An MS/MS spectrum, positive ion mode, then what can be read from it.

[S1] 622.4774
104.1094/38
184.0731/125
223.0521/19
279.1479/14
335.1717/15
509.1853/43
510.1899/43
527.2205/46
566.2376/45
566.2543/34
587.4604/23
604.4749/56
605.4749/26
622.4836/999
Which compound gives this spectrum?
Best ion formula, uncertain: C33H69NO7P+. Eluted at 5.5 min.

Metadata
Run type: pooled QC
Method: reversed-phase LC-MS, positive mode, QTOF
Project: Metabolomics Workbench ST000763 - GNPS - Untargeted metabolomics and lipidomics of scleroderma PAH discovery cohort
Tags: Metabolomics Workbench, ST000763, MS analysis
